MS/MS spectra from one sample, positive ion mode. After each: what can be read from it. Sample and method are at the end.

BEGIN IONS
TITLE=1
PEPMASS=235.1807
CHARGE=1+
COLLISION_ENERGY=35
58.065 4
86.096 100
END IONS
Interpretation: Ion C14H23N2O+, likely [M+H]+ of C14H22N2O; structure open. Retention 12.1 min.

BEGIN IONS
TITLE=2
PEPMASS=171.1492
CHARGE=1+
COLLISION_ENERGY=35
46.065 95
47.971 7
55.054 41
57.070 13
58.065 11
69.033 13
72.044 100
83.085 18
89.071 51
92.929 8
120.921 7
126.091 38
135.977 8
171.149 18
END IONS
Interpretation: Tentatively 3-Cyclohexyl-1,1-dimethylurea, CN(C)C(=O)NC1CCCCC1 (C9H18N2O, [M+H]+). Class: Organic carbonic acids and derivatives. Retention 12.1 min.
Possible structures for C9H18N2O [M+H]+ (probability): 3-Cyclohexyl-1,1-dimethylurea, CN(C)C(=O)NC1CCCCC1, p=68%; other, p=32%

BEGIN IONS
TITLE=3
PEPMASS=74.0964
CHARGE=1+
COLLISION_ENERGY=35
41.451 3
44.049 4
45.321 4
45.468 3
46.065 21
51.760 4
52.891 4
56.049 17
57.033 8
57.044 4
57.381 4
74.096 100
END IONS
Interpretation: Composition C4H12N+; not identified further. Retention 12.1 min.

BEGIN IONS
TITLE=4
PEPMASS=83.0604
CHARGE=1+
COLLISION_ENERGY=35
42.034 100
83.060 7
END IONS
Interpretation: Composition C4H7N2+; not identified further. Retention 12.2 min.

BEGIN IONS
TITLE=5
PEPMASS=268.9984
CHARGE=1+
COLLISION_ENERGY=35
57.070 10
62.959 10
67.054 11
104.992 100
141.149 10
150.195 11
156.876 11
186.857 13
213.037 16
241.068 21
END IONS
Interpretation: Reads as salt cluster ion (C6H9O6Na4+). A better scan would help confirm this. The spectrum may be mixed. Retention 12.2 min.

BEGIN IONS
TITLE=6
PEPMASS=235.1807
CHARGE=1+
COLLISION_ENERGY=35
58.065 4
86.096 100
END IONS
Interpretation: Ion C14H23N2O+, likely [M+H]+ of C14H22N2O; structure open. Retention 12.2 min.

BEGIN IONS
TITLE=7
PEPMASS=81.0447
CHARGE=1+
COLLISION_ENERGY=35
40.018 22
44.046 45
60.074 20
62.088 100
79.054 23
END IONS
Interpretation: Composition C4H5N2+; not identified further. A better scan would help confirm this. Some main peaks are unassigned, so the spectrum may be mixed. Retention 12.2 min.

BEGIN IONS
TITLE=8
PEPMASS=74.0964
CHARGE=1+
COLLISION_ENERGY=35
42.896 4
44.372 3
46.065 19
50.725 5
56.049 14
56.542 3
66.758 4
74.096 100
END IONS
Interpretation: Composition C4H12N+; not identified further. Retention 12.2 min.

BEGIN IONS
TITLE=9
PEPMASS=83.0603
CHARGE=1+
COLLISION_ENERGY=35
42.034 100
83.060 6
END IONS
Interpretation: Composition C4H7N2+; not identified further. Retention 12.2 min.

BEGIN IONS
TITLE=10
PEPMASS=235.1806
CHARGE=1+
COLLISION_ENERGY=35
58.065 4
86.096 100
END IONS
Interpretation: Ion C14H23N2O+, likely [M+H]+ of C14H22N2O; structure open. Retention 12.3 min.

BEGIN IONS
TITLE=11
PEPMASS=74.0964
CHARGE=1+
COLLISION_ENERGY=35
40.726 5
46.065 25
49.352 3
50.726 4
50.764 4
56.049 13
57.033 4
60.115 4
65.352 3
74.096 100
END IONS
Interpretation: Composition C4H12N+; not identified further. Retention 12.3 min.

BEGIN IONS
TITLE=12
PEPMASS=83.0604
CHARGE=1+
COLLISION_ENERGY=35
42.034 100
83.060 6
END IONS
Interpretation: Composition C4H7N2+; not identified further. Retention 12.3 min.

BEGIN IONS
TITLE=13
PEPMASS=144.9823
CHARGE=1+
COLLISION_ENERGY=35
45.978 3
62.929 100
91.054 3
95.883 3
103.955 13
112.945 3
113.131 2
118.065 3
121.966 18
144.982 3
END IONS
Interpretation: Reads as inorganic or metal-containing ion. Retention 12.3 min.

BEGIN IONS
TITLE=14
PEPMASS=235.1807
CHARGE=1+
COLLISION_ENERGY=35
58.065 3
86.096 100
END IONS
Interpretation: Ion C14H23N2O+, likely [M+H]+ of C14H22N2O; structure open. Retention 12.4 min.

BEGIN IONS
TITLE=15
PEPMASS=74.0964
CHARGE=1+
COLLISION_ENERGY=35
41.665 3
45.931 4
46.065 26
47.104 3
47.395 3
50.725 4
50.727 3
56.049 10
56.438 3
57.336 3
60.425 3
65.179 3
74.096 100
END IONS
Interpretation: Composition C4H12N+; not identified further. Retention 12.4 min.

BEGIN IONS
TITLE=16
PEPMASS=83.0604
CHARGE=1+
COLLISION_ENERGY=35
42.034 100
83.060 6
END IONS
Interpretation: Composition C4H7N2+; not identified further. Retention 12.4 min.

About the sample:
Organism or sample type: Homo sapiens
Mass spectrometer: Thermo Orbitrap Fusion Lumos Tribrid
Run details: time: day 28 after CAR T infusion; clinical group: leukemia, short-term responder to CD19 CAR T therapy; material: bone marrow serum; treatment: CD19 CAR T cell therapy; method: HILIC positive; outcome: Short term responders
Data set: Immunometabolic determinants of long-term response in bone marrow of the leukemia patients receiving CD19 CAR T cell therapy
